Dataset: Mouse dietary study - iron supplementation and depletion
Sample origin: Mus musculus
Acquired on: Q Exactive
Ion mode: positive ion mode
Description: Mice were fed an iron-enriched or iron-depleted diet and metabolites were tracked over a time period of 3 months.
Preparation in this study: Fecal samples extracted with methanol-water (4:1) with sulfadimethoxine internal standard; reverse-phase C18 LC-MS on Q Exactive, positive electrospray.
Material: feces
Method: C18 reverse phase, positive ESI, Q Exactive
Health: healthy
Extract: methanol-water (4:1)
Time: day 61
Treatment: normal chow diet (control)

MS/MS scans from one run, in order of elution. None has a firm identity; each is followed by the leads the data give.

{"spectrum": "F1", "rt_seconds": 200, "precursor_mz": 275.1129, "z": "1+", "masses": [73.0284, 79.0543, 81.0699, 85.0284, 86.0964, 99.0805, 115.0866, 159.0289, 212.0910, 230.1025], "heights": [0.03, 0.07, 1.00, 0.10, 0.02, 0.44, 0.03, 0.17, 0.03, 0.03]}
C12H19O7+; most likely C12H18O7 as [M+H]+. No structure assigned. Confidence 0.84.
Candidates for C12H18O7 [M+H]+, with the chance of each: O=C1OC(C(O)CO)C(OC2CCCCC2O)C1=O 15%; something else 85%
Assigned peaks: 159.0289: C6H7O5+; 99.0805: C6H11O+; 85.0284: C4H5O2+; 81.0699: C6H9+; 79.0543: C6H7+

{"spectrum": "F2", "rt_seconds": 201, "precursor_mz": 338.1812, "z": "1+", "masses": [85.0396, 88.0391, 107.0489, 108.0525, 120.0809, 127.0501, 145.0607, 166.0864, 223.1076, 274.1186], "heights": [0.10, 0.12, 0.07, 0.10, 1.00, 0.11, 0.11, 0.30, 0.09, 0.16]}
Fragments with one fitting formula: 145.0607 C5H9N2O3+, 127.0501 C5H7N2O2+, 120.0809 C8H10N+, 107.0489 C7H7O+, 88.0391 C3H6NO2+, 85.0396 C3H5N2O+. Possible markers: 120.0809 (phenylalanine immonium). Formula candidates: C14H28NO8+ (score 0.35, explains 46%). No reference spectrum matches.

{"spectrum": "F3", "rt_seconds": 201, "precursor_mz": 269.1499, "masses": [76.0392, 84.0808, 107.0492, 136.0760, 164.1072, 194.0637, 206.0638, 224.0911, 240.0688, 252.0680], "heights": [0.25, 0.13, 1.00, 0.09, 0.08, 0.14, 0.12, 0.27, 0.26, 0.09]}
Ion formula probably C13H21N2O4+. Confidence 0.89.
Assigned peaks: 224.0911: C11H14NO4+ loss of C2H7N; 164.1072: C10H14NO+; 136.0760: C8H10NO+; 107.0492: C7H7O+; 84.0808: C5H10N+; 76.0392: C2H6NO2+

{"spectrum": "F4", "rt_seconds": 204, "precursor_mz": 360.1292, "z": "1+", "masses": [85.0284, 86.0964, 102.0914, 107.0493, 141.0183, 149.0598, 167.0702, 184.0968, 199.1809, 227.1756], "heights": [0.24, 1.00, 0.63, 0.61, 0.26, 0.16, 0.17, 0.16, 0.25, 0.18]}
Losses from the precursor: C6H8O6 to 184.0968. Formula candidates: C15H22NO9+ (score 0.88, explains 86%). Assuming C15H22NO9+: fragments: 184.0968 C9H14NO3+, 167.0702 C9H11O3+, 149.0598 C9H9O2+, 141.0183 C6H5O4+, 107.0493 C7H7O+, 85.0284 C4H5O2+. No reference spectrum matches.

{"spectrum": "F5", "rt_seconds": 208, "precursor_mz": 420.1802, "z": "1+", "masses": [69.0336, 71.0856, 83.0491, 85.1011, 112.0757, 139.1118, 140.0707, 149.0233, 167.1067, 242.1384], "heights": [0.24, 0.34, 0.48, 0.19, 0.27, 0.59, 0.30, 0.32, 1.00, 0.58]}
Formula candidates: C25H26NO5+ (score 0.55, explains 92%); C17H30N3O7S+ (score 0.38, explains 95%). Assuming C25H26NO5+: fragment formulas: 167.1067 C10H15O2+, 149.0233 C8H5O3+, 140.0707 C7H10NO2+, 139.1118 C9H15O+, 112.0757 C6H10NO+, 85.1011 C6H13+, 83.0491 C5H7O+, 71.0856 C5H11+, 69.0336 C4H5O+. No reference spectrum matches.

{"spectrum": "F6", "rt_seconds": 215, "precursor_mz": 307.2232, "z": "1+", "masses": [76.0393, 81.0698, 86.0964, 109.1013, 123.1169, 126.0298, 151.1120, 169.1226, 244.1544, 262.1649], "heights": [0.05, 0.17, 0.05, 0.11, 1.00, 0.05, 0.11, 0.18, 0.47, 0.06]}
Fragments with one fitting formula: 169.1226 C10H17O2+, 123.1169 C9H15+, 109.1013 C8H13+, 81.0698 C6H9+. Formula: undetermined. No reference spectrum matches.

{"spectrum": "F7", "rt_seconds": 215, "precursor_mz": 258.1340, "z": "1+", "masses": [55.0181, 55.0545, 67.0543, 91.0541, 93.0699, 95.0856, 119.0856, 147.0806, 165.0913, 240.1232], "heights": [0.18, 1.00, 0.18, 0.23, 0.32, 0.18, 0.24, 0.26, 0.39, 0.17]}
A weak lead: FA 10:2;O2 amide of glycine, C12H19NO5, [M+H]+. Confidence 0.51.
Assigned peaks: 240.1232: C12H18NO4+ loss of H2O; 165.0913: C10H13O2+ loss of C2H7NO3; 147.0806: C10H11O+; 119.0856: C9H11+; 95.0856: C7H11+; 93.0699: C7H9+; 91.0541: C7H7+; 67.0543: C5H7+; 55.0545: C4H7+; 55.0181: C3H3O+

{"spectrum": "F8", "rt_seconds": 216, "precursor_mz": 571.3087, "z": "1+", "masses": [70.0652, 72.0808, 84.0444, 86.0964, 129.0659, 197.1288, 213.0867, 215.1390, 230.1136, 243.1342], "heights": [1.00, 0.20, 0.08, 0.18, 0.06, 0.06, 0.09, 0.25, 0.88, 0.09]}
Fragments with one fitting formula: 129.0659 C5H9N2O2+, 86.0964 C5H12N+, 84.0444 C4H6NO+, 72.0808 C4H10N+, 70.0652 C4H8N+. Possible markers: 86.0964 (leucine or isoleucine immonium), 70.0652 (proline immonium). Formula candidates: C25H43N6O9+ (score 0.30, explains 85%). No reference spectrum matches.

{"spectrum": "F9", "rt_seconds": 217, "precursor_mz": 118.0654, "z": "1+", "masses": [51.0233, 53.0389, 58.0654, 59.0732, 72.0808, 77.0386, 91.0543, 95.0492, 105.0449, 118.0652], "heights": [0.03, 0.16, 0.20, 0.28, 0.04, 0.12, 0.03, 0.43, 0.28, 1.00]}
Composition C8H8N+; not identified further.

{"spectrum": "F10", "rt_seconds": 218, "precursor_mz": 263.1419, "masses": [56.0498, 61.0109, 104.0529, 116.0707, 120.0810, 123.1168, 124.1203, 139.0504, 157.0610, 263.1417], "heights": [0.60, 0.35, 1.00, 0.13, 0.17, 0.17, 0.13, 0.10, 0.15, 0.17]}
C11H23N2O3S+; most likely C11H22N2O3S as [M+H]+. No structure assigned. Confidence 0.91.
Candidates for C11H22N2O3S [M+H]+, with the chance of each: methionylisoleucine, CCC(C)C(NC(=O)C(N)CCSC)C(=O)O 30%; Met-Leu, CSCCC(N)C(=O)NC(CC(C)C)C(=O)O 17%; something else 53%
Assigned peaks: 263.1417: C11H23N2O3S+ (precursor); 157.0610: C6H9N2O3+; 139.0504: C6H7N2O2+; 123.1168: C9H15+; 120.0810: C8H10N+; 116.0707: C5H10NO2+; 104.0529: C4H10NS+; 61.0109: C2H5S+; 56.0498: C3H6N+

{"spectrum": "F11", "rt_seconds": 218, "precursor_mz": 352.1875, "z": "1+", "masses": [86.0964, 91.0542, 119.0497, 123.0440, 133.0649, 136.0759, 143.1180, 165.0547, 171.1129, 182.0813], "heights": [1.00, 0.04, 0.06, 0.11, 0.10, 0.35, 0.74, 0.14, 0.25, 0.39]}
Tentatively Gly-Ile-Tyr, CCC(C)C(NC(=O)CN)C(=O)NC(Cc1ccc(O)cc1)C(=O)O or a related isomer (C17H25N3O5, [M+H]+). Confidence 0.52.
Candidates for C17H25N3O5 [M+H]+, with the chance of each: Gly-Leu-Tyr, CC(C)CC(NC(=O)CN)C(=O)NC(Cc1ccc(O)cc1)C(=O)O 20%; Gly-Ile-Tyr, CCC(C)C(NC(=O)CN)C(=O)NC(Cc1ccc(O)cc1)C(=O)O 12%; something else 68%
Assigned peaks: 182.0813: C9H12NO3+; 171.1129: C8H15N2O2+; 165.0547: C9H9O3+; 143.1180: C7H15N2O+; 136.0759: C8H10NO+; 133.0649: C9H9O+; 123.0440: C7H7O2+; 119.0497: C8H7O+; 91.0542: C7H7+; 86.0964: C5H12N+

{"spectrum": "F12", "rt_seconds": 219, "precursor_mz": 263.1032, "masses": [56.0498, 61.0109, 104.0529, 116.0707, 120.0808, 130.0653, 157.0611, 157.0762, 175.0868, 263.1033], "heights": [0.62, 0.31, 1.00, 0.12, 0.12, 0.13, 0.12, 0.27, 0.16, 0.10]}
C13H15N2O4+; most likely C13H14N2O4 as [M+H]+. No structure assigned. A better scan would help confirm this. Confidence 0.88.
Candidates for C13H14N2O4 [M+H]+, with the chance of each: CC(=O)N1C(C(=O)O)CC2(O)c3ccccc3NC12 32%; 2-acetamido-3-(2-oxo-1,3-dihydroindol-3-yl)propanoic acid, CC(=O)NC(CC1C(=O)Nc2ccccc21)C(=O)O 13%; something else 55%
Assigned peaks: 263.1033: C13H15N2O4+ (precursor); 175.0868: C10H11N2O+ loss of C3H4O3; 157.0762: C10H9N2+; 157.0611: C6H9N2O3+; 130.0653: C9H8N+; 120.0808: C8H10N+; 116.0707: C5H10NO2+; 56.0498: C3H6N+

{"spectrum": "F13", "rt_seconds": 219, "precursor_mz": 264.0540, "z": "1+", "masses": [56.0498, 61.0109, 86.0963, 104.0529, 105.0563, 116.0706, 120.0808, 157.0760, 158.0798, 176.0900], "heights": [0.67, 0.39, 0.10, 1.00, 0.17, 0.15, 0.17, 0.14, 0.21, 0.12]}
Ion formula probably C9H14NO6S+. Likely class: Carboxylic acids and derivatives. Confidence 0.53.
Assigned peaks: 120.0808: C8H10N+; 116.0706: C5H10NO2+; 104.0529: C4H10NS+; 86.0963: C5H12N+; 61.0109: C2H5S+; 56.0498: C3H6N+

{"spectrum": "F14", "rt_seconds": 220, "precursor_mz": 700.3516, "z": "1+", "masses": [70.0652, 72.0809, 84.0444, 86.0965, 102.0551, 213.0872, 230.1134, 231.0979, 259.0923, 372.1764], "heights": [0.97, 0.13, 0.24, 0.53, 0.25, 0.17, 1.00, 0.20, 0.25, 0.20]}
Tentatively CCC(C)C(NC(=O)C(CCC(=O)O)NC(=O)C(N)CCC(=O)O)C(=O)NC(C(=O)N1CCCC1C(=O)NC(CC(N)=O)C(=O)O)C(C)C or a related isomer (C30H49N7O12, [M+H]+). Likely class: Carboxylic acids and derivatives. Confidence 0.54.
Candidates for C30H49N7O12 [M+H]+, with the chance of each: CCC(C)C(NC(=O)C(CCC(=O)O)NC(=O)C(N)CCC(=O)O)C(=O)NC(C(=O)N1CCCC1C(=O)NC(CC(N)=O)C(=O)O)C(C)C 54%; something else 46%
Assigned peaks: 259.0923: C10H15N2O6+; 231.0979: C9H15N2O5+; 230.1134: C9H16N3O4+; 213.0872: C9H13N2O4+; 102.0551: C4H8NO2+; 86.0965: C5H12N+; 84.0444: C4H6NO+; 72.0809: C4H10N+; 70.0652: C4H8N+

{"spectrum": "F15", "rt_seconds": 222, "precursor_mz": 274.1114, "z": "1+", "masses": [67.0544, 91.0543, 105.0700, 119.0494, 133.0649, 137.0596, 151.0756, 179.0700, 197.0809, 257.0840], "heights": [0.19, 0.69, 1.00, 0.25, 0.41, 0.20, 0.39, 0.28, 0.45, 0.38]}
Ion formula probably C12H20NO4S+. Confidence 0.80.
Assigned peaks: 257.0840: C12H17O4S+ loss of NH3; 197.0809: C10H13O4+ loss of C2H7NS; 179.0700: C10H11O3+ loss of C2H9NOS; 151.0756: C9H11O2+; 137.0596: C8H9O2+; 133.0649: C9H9O+; 119.0494: C8H7O+; 105.0700: C8H9+; 91.0543: C7H7+; 67.0544: C5H7+

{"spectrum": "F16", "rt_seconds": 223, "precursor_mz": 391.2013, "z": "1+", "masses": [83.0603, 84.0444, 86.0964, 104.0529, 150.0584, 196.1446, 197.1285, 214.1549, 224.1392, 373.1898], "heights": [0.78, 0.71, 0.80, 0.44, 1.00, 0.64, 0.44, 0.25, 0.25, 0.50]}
Tentatively Gln-Leu-Met, CSCCC(NC(=O)C(CC(C)C)NC(=O)C(N)CCC(N)=O)C(=O)O or a related isomer (C16H30N4O5S, [M+H]+). Likely class: Polypeptides. Confidence 0.52.
Candidates for C16H30N4O5S [M+H]+, with the chance of each: Gln-Leu-Met, CSCCC(NC(=O)C(CC(C)C)NC(=O)C(N)CCC(N)=O)C(=O)O 17%; Gln-Ile-Met, CCC(C)C(NC(=O)C(N)CCC(N)=O)C(=O)NC(CCSC)C(=O)O 14%; something else 69%
Assigned peaks: 373.1898: C16H29N4O4S+ loss of H2O; 224.1392: C11H18N3O2+; 214.1549: C10H20N3O2+; 197.1285: C10H17N2O2+; 196.1446: C10H18N3O+; 150.0584: C5H12NO2S+; 104.0529: C4H10NS+; 86.0964: C5H12N+; 84.0444: C4H6NO+; 83.0603: C4H7N2+

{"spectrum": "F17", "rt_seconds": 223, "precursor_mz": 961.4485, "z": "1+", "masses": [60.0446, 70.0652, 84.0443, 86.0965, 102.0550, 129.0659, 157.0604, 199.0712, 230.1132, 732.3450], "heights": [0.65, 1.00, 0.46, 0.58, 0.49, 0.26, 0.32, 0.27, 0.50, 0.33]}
Tentatively CCC(C)C(NC(=O)C(CCC(=O)O)NC(=O)C(CCC(=O)O)NC(=O)C(CO)NC(=O)C(CO)NC(=O)C(N)CO)C(=O)NC(C(=O)N1CCCC1C(=O)NC(CC(N)=O)C(=O)O)C(C)C or a related isomer (C39H64N10O18, [M+H]+). Likely class: Carboxylic acids and derivatives. Confidence 0.52.
Candidates for C39H64N10O18 [M+H]+, with the chance of each: CCC(C)C(NC(=O)C(CCC(=O)O)NC(=O)C(CCC(=O)O)NC(=O)C(CO)NC(=O)C(CO)NC(=O)C(N)CO)C(=O)NC(C(=O)N1CCCC1C(=O)NC(CC(N)=O)C(=O)O)C(C)C 12%; CC(C)CC(NC(=O)C(CCC(=O)O)NC(=O)C(CCC(=O)O)NC(=O)C(CO)NC(=O)C(CO)NC(=O)C(N)CO)C(=O)NC(C(=O)N1CCCC1C(=O)NC(CC(N)=O)C(=O)O)C(C)C (in silico) 3%; something else 85%
Assigned peaks: 230.1132: C9H16N3O4+; 199.0712: C8H11N2O4+; 157.0604: C6H9N2O3+; 129.0659: C5H9N2O2+; 102.0550: C4H8NO2+; 86.0965: C5H12N+; 84.0443: C4H6NO+; 70.0652: C4H8N+; 60.0446: C2H6NO+

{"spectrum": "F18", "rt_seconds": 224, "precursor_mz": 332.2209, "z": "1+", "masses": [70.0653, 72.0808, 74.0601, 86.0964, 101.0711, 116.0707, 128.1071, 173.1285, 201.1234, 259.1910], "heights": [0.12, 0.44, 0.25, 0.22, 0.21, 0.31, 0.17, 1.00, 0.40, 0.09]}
Fragments with one fitting formula: 128.1071 C7H14NO+, 116.0707 C5H10NO2+, 101.0711 C4H9N2O+, 86.0964 C5H12N+, 74.0601 C3H8NO+, 72.0808 C4H10N+, 70.0653 C4H8N+. Possible markers: 86.0964 (leucine or isoleucine immonium). Formula: undetermined. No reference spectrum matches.

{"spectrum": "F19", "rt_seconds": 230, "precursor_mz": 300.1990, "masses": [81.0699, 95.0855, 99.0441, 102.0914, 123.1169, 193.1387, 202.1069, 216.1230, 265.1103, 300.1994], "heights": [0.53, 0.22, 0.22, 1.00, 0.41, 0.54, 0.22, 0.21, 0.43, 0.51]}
Fragments with one fitting formula: 123.1169 C9H15+, 102.0914 C5H12NO+, 99.0441 C5H7O2+, 95.0855 C7H11+, 81.0699 C6H9+. Formula: undetermined. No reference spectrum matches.

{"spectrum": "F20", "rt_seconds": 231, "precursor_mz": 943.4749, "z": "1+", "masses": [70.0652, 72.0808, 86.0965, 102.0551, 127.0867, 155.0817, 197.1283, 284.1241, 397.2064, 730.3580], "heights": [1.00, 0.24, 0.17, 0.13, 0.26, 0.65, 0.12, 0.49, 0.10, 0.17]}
C40H67N10O16+; most likely C40H66N10O16 as [M+H]+. No structure assigned. Confidence 0.71.
Assigned peaks: 730.3580: C26H52N9O15+; 284.1241: C12H18N3O5+; 197.1283: C10H17N2O2+; 155.0817: C7H11N2O2+; 127.0867: C6H11N2O+; 102.0551: C4H8NO2+; 86.0965: C5H12N+; 72.0808: C4H10N+; 70.0652: C4H8N+

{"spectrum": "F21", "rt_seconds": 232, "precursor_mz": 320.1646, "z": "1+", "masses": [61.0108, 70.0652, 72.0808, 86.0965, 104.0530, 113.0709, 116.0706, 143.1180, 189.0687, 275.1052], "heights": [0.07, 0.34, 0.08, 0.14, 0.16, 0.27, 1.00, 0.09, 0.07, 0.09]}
Ion formula probably C13H26N3O4S+. The call may need more than this one scan. Confidence 0.63.
Assigned peaks: 275.1052: C11H19N2O4S+ loss of C2H7N; 189.0687: C7H13N2O2S+; 143.1180: C7H15N2O+; 116.0706: C5H10NO2+; 113.0709: C5H9N2O+; 104.0530: C4H10NS+; 86.0965: C5H12N+; 72.0808: C4H10N+; 70.0652: C4H8N+; 61.0108: C2H5S+

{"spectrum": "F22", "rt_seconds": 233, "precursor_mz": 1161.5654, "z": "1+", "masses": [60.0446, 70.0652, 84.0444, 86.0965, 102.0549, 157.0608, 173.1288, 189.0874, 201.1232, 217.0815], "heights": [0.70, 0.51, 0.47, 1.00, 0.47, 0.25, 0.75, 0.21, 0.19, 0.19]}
Fragments with one fitting formula: 173.1288 C8H17N2O2+, 157.0608 C6H9N2O3+, 102.0549 C4H8NO2+, 86.0965 C5H12N+, 84.0444 C4H6NO+, 70.0652 C4H8N+, 60.0446 C2H6NO+. Possible markers: 86.0965 (leucine or isoleucine immonium), 84.0444 (glutamate or glutamine fragment), 70.0652 (proline immonium). Formula: undetermined. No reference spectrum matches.

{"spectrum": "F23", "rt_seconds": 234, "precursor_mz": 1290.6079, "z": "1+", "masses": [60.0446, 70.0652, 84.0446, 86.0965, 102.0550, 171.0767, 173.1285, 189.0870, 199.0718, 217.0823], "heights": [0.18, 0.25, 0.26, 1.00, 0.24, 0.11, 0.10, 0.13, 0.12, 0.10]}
Fragments with one fitting formula: 173.1285 C8H17N2O2+, 171.0767 C7H11N2O3+, 102.0550 C4H8NO2+, 86.0965 C5H12N+, 84.0446 C4H6NO+, 70.0652 C4H8N+, 60.0446 C2H6NO+. Possible markers: 86.0965 (leucine or isoleucine immonium), 84.0446 (glutamate or glutamine fragment), 70.0652 (proline immonium). Formula: undetermined. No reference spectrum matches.

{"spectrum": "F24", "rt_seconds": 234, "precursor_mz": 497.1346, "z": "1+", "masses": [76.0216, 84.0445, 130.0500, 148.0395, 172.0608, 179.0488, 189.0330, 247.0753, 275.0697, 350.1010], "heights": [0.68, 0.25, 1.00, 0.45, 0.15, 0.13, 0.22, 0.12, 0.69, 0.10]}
C20H25N4O9S+; most likely C20H24N4O9S as [M+H]+. No structure assigned. Likely class: Carboxylic acids and derivatives. Confidence 0.80.
Assigned peaks: 350.1010: C12H20N3O7S+; 172.0608: C7H10NO4+; 148.0395: C8H6NO2+; 130.0500: C5H8NO3+; 84.0445: C4H6NO+; 76.0216: C2H6NS+

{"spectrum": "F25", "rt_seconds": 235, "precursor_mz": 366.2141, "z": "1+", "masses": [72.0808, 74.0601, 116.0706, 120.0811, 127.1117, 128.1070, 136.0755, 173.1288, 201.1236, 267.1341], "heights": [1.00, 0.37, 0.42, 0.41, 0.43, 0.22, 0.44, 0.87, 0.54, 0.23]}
Formula candidates: C17H28N5O4+ (score 0.53, explains 100%). Top candidate: [M+H]+ of C17H27N5O4. Assuming C17H28N5O4+: peaks explained: 267.1341 C13H19N2O4+, 201.1236 C9H17N2O3+, 173.1288 C8H17N2O2+, 136.0755 C8H10NO+, 128.1070 C7H14NO+, 127.1117 C8H15O+, 120.0811 C8H10N+, 116.0706 C5H10NO2+, 74.0601 C3H8NO+, 72.0808 C4H10N+. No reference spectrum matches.

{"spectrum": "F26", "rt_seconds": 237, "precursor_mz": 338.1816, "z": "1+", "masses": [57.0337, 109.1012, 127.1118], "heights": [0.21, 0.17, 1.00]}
C14H28NO8+; most likely C14H24O8 as [M+NH4]+. No structure assigned. Confidence 0.88.
Assigned peaks: 127.1118: C8H15O+; 109.1012: C8H13+; 57.0337: C3H5O+

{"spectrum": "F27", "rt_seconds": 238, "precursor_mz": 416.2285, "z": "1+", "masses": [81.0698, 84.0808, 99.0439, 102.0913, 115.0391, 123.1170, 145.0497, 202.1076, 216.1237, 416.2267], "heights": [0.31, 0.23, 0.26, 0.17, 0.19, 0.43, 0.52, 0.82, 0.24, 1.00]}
C20H34NO8+; most likely C20H33NO8 as [M+H]+. No structure assigned. Confidence 0.79.
Candidates for C20H33NO8 [M+H]+, with the chance of each: COC(=O)CCC(=O)OC1CC(C)(C)N(CCOC(=O)CCC(=O)O)C(C)(C)C1 (in silico) 18%; something else 82%
Assigned peaks: 416.2267: C20H34NO8+ (precursor); 216.1237: C10H18NO4+; 202.1076: C9H16NO4+; 145.0497: C6H9O4+; 123.1170: C9H15+; 115.0391: C5H7O3+; 102.0913: C5H12NO+; 99.0439: C5H7O2+; 84.0808: C5H10N+; 81.0698: C6H9+

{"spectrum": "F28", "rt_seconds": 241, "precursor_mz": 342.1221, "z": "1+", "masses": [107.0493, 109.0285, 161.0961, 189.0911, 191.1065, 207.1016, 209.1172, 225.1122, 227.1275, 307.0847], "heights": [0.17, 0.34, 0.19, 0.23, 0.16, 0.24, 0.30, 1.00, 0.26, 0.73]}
Ion formula probably C12H24NO8S+. Much of the strong signal is not assigned to this ion.

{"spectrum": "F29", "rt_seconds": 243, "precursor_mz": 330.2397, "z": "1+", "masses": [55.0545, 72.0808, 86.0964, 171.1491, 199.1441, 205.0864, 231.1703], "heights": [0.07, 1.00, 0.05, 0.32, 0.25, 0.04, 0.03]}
C16H32N3O4+; most likely C16H31N3O4 as [M+H]+. No structure assigned. Confidence 0.99.
Candidates for C16H31N3O4 [M+H]+, with the chance of each: Val-Val-Leu, CC(C)CC(NC(=O)C(NC(=O)C(N)C(C)C)C(C)C)C(=O)O 29%; Val-Val-Ile, CCC(C)C(NC(=O)C(NC(=O)C(N)C(C)C)C(C)C)C(=O)O 18%; something else 53%
Assigned peaks: 199.1441: C10H19N2O2+; 171.1491: C9H19N2O+; 86.0964: C5H12N+; 72.0808: C4H10N+; 55.0545: C4H7+

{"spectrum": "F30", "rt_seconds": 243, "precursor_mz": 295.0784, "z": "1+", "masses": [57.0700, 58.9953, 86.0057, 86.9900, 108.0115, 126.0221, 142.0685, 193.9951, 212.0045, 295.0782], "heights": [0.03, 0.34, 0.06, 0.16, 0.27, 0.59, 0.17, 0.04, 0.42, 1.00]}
C10H19N2O4S2+; most likely C10H18N2O4S2 as [M+H]+. No structure assigned. Likely class: Carboxylic acids and derivatives. Confidence 0.78.
Candidates for C10H18N2O4S2 [M+H]+, with the chance of each: CCC(C)C1=NC(C(=O)NCCS(=O)(=O)O)CS1 48%; something else 52%
Assigned peaks: 295.0782: C10H19N2O4S2+ (precursor); 212.0045: C5H10NO4S2+ loss of C5H9N; 142.0685: C7H12NS+; 126.0221: C2H8NO3S+; 108.0115: C2H6NO2S+; 86.9900: C3H3OS+; 86.0057: C3H4NS+; 58.9953: C2H3S+; 57.0700: C4H9+

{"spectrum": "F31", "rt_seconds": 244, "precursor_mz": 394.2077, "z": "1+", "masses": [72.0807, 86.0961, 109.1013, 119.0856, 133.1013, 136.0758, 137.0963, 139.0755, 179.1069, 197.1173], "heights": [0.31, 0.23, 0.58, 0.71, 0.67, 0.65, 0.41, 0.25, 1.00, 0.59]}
Ion formula probably C17H32NO9+. Confidence 0.61.
Assigned peaks: 197.1173: C11H17O3+; 179.1069: C11H15O2+; 139.0755: C8H11O2+; 137.0963: C9H13O+; 133.1013: C10H13+; 119.0856: C9H11+; 109.1013: C8H13+

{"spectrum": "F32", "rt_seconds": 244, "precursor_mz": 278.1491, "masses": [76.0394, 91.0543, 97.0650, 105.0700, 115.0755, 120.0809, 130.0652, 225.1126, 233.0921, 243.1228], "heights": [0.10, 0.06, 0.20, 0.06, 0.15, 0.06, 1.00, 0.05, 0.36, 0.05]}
C14H20N3O3+; most likely C14H16N2O3 as [M+NH4]+. No structure assigned. Confidence 0.71.
Assigned peaks: 233.0921: C12H13N2O3+ loss of C2H7N; 130.0652: C9H8N+; 120.0809: C8H10N+; 115.0755: C6H11O2+; 105.0700: C8H9+; 97.0650: C6H9O+; 91.0543: C7H7+; 76.0394: C2H6NO2+

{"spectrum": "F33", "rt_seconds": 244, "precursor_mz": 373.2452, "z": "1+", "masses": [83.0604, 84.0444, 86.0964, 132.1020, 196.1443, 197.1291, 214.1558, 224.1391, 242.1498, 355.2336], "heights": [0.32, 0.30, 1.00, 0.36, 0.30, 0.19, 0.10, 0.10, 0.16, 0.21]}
Tentatively Gln-Leu-Ile, CCC(C)C(NC(=O)C(CC(C)C)NC(=O)C(N)CCC(N)=O)C(=O)O or a related isomer (C17H32N4O5, [M+H]+). Confidence 0.52.
Candidates for C17H32N4O5 [M+H]+, with the chance of each: Gln-Ile-Leu, CCC(C)C(NC(=O)C(N)CCC(N)=O)C(=O)NC(CC(C)C)C(=O)O 8%; Gln-Leu-Ile, CCC(C)C(NC(=O)C(CC(C)C)NC(=O)C(N)CCC(N)=O)C(=O)O 5%; Gln-Leu-Leu, CC(C)CC(NC(=O)C(CC(C)C)NC(=O)C(N)CCC(N)=O)C(=O)O 5%; something else 82%
Assigned peaks: 355.2336: C17H31N4O4+ loss of H2O; 242.1498: C11H20N3O3+; 224.1391: C11H18N3O2+; 214.1558: C10H20N3O2+; 197.1291: C10H17N2O2+; 196.1443: C10H18N3O+; 132.1020: C6H14NO2+; 86.0964: C5H12N+; 84.0444: C4H6NO+; 83.0604: C4H7N2+

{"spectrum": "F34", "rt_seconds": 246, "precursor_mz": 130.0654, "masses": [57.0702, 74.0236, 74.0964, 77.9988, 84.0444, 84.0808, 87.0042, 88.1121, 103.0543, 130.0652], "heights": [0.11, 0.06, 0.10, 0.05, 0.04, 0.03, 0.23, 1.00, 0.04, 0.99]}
Ion formula probably C9H8N+. The call may need more than this one scan.
